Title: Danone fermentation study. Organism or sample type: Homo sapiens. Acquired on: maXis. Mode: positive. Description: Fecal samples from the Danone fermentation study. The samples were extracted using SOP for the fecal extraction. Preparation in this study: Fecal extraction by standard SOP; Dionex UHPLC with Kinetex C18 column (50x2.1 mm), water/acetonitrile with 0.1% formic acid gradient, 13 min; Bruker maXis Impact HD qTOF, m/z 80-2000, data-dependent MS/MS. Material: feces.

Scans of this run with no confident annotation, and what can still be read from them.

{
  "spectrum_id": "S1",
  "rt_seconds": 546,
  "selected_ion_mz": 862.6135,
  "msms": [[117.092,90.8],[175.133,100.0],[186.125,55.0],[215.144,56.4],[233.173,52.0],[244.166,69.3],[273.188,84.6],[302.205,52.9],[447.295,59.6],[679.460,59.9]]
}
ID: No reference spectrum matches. No confident formula.

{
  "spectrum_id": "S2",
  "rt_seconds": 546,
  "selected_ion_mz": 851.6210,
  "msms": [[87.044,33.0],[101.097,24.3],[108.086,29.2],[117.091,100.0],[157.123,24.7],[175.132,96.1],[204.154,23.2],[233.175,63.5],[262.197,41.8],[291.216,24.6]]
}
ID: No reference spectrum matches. No confident formula. By mass alone: 87.044 C4H7O2+.

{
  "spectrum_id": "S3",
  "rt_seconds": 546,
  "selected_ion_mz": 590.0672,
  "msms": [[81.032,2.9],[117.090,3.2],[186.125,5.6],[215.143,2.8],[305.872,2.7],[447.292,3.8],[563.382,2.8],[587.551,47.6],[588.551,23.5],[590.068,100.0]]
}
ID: Likely inorganic or metal-containing ion.

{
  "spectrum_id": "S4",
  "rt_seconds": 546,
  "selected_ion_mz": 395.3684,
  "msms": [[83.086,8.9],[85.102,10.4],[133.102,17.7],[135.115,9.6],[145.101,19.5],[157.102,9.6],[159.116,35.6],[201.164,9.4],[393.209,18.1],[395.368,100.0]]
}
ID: Tentative composition C29H47+. A better scan would help confirm this.

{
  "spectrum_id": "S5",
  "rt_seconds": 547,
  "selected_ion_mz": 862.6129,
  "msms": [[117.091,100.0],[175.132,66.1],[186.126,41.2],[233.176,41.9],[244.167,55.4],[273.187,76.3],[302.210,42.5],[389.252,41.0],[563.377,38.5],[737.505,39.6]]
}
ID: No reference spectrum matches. No confident formula. By mass alone: 117.091 C6H13O2+.

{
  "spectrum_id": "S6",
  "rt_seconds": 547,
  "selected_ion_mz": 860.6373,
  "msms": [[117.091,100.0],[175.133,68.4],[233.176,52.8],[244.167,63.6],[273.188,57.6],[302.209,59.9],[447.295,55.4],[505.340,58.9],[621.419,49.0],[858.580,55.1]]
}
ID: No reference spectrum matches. No confident formula.

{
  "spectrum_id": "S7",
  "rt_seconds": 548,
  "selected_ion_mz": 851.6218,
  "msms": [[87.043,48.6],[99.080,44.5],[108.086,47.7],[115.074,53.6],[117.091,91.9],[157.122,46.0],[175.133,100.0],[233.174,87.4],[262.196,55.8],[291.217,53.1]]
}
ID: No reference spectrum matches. No confident formula. By mass alone: 157.122 C9H17O2+, 117.091 C6H13O2+, 99.080 C6H11O+.

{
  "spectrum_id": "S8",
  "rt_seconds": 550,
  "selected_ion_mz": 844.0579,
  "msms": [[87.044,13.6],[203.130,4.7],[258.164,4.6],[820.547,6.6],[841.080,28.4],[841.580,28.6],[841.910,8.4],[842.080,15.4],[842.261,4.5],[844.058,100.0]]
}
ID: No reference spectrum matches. No confident formula. By mass alone: 87.044 C4H7O2+.

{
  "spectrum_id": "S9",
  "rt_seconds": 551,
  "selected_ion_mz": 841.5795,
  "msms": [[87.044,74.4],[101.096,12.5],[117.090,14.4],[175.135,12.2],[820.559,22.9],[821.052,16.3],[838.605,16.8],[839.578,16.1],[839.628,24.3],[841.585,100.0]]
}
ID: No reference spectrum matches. No confident formula. By mass alone: 101.096 C6H13O+, 87.044 C4H7O2+.

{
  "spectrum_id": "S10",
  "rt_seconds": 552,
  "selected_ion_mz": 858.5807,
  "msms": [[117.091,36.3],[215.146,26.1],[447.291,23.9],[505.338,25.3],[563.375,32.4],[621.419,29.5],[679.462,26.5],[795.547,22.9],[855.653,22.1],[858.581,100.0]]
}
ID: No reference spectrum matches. No confident formula. By mass alone: 117.091 C6H13O2+.

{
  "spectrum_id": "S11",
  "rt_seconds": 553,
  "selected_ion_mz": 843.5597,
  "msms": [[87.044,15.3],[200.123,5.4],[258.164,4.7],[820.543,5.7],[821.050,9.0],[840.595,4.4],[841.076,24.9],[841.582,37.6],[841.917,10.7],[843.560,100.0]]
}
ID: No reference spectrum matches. No confident formula. By mass alone: 87.044 C4H7O2+.

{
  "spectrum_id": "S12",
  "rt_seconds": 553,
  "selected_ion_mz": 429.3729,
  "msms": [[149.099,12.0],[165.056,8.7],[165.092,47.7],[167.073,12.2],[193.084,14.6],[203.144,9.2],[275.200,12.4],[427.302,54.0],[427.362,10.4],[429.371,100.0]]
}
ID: Ion formula C29H49O2+; adduct and structure open. A better scan would help confirm this.

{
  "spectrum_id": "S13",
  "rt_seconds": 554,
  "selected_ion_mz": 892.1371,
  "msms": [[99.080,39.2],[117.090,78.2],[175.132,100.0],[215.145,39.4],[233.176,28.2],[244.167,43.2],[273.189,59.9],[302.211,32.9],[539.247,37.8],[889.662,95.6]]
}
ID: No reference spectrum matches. No confident formula.

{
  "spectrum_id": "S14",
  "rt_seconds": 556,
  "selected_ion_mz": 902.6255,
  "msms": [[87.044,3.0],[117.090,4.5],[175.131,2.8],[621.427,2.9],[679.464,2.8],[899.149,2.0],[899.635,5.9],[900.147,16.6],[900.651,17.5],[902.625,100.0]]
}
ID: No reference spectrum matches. No confident formula. By mass alone: 87.044 C4H7O2+.

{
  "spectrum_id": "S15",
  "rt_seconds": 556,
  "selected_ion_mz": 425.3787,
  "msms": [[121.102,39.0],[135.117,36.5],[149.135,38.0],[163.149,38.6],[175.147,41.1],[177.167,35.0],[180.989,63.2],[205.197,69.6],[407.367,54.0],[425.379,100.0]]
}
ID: Tentative composition C30H49O+.

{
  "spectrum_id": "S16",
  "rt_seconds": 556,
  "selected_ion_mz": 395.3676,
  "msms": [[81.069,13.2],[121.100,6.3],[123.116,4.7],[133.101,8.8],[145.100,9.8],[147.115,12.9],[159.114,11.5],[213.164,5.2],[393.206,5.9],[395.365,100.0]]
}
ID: Tentative composition C29H47+.

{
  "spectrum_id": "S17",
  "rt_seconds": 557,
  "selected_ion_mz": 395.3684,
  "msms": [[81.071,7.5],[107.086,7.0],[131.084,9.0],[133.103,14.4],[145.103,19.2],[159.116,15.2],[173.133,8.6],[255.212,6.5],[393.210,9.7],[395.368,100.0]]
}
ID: Tentative composition C29H47+. A better scan would help confirm this.

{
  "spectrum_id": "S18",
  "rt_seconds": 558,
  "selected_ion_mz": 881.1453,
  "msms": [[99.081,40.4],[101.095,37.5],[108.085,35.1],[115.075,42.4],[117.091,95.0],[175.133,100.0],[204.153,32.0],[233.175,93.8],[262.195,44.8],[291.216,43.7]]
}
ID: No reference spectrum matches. No confident formula. By mass alone: 117.091 C6H13O2+, 115.075 C6H11O2+, 99.081 C6H11O+.

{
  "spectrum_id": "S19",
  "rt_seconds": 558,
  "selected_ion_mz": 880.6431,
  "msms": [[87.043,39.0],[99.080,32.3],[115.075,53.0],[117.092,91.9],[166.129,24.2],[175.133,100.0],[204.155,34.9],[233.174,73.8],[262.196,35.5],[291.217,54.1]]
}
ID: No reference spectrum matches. No confident formula. By mass alone: 115.075 C6H11O2+, 99.080 C6H11O+.

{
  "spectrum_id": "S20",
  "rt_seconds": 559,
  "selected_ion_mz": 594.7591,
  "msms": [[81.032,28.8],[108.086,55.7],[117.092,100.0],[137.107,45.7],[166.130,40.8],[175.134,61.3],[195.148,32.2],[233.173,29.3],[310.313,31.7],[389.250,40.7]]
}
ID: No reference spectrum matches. No confident formula. By mass alone: 137.107 C8H13N2+.

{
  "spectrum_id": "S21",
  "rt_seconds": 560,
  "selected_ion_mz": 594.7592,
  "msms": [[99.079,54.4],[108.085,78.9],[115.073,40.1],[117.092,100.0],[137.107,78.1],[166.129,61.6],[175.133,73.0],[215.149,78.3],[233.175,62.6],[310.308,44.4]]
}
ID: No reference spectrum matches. No confident formula. By mass alone: 137.107 C8H13N2+.

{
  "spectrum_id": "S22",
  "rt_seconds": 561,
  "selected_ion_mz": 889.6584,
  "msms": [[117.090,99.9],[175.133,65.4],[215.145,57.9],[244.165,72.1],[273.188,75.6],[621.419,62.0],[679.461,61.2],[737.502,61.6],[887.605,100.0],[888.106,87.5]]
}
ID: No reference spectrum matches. No confident formula. By mass alone: 117.090 C6H13O2+.

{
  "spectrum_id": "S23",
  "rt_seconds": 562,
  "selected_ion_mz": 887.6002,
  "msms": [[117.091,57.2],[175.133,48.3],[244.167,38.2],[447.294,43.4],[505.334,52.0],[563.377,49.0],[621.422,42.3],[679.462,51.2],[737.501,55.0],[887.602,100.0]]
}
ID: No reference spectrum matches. No confident formula. By mass alone: 117.091 C6H13O2+.

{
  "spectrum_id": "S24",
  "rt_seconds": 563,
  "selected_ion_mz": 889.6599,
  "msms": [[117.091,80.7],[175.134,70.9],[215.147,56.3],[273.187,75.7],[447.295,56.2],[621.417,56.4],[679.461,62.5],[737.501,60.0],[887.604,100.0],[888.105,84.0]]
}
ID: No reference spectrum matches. No confident formula. By mass alone: 117.091 C6H13O2+.

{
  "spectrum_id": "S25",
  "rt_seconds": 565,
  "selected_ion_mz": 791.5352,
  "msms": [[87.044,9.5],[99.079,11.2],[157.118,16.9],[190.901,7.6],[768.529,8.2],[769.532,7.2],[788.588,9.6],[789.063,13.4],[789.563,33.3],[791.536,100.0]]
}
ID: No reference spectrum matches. No confident formula. By mass alone: 87.044 C4H7O2+.

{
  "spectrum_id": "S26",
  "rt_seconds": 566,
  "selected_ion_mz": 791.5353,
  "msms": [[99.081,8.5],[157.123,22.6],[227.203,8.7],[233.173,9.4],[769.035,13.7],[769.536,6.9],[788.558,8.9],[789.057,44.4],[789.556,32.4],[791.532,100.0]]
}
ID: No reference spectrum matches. No confident formula. By mass alone: 157.123 C9H17O2+.

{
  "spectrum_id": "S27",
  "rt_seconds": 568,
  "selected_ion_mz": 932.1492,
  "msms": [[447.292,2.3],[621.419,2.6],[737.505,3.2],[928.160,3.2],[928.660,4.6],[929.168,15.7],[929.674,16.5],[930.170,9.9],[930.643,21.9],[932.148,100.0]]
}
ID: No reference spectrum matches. No confident formula.

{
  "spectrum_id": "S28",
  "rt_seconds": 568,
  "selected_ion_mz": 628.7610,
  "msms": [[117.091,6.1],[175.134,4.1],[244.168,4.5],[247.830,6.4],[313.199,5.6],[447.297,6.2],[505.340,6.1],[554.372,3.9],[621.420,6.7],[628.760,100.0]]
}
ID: Likely inorganic or metal-containing ion. A better scan would help confirm this.

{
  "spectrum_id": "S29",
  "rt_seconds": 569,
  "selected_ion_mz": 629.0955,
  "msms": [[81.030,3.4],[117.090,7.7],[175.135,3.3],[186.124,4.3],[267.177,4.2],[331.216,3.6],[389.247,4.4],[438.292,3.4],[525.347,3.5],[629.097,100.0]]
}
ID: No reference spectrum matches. No confident formula.

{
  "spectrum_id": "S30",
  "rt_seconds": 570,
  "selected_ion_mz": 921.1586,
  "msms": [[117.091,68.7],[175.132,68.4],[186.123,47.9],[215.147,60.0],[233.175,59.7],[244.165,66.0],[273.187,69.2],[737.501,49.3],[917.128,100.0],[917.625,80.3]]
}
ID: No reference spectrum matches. No confident formula. By mass alone: 117.091 C6H13O2+.

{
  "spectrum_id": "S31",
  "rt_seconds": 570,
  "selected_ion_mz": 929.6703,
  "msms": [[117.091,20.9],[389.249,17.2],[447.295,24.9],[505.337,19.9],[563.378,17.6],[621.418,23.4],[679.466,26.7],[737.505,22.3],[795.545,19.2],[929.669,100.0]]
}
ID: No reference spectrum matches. No confident formula. By mass alone: 117.091 C6H13O2+.

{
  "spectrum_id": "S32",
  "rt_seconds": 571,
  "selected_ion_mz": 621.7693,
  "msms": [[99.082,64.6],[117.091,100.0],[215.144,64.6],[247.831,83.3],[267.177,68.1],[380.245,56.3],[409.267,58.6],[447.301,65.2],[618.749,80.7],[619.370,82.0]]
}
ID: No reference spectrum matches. No confident formula. By mass alone: 117.091 C6H13O2+.

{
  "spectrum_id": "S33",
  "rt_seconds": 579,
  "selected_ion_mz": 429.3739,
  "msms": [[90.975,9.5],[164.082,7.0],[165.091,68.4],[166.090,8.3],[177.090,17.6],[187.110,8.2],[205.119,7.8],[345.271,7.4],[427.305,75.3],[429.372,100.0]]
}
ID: Ion formula C29H49O2+; adduct and structure open. A better scan would help confirm this.

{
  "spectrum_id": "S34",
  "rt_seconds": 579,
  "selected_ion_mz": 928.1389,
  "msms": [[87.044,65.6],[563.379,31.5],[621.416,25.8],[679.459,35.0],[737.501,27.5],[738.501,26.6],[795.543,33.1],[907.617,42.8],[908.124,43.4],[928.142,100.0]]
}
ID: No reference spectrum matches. No confident formula. By mass alone: 87.044 C4H7O2+.
